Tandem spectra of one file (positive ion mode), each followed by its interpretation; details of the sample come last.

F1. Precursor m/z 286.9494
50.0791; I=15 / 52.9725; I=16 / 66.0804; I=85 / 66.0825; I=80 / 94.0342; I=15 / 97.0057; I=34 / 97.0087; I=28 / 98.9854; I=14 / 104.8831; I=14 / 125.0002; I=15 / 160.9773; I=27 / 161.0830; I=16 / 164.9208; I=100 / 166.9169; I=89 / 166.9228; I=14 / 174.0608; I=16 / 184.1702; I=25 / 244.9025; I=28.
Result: Reads as inorganic or metal-containing ion. A better scan would help confirm this. Confidence 0.78. The spectrum may be mixed. Eluted at 33.3 min. CE 27.5.

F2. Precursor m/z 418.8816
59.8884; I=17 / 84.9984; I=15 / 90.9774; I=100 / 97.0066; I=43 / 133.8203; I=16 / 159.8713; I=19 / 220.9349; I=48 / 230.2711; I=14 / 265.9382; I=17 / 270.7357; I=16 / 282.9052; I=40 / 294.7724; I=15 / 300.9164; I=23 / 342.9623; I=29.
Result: Reads as inorganic or metal-containing ion. Confidence 0.80. Eluted at 33.3 min. CE 27.5.

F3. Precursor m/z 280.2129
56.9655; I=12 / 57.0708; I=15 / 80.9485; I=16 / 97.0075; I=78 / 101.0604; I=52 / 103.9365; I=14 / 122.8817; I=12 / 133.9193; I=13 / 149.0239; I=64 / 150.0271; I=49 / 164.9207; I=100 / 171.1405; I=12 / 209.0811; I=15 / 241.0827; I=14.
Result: Low-mass fragments fit 57.0708 C4H9+. The spectrum may be mixed. Eluted at 33.3 min. CE 27.5.

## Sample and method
Species: Homo sapiens
MS platform: Thermo Q Exactive Orbitrap
Study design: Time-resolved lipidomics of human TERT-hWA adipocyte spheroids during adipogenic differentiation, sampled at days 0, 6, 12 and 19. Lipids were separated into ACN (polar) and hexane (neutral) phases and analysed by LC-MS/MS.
Material: Adipocyte spheroids
Time: day 12
Treatment: adipogenic differentiation cocktail
Strain: TERT-hWA
Method: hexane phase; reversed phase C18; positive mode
Extract: hexane phase
Study: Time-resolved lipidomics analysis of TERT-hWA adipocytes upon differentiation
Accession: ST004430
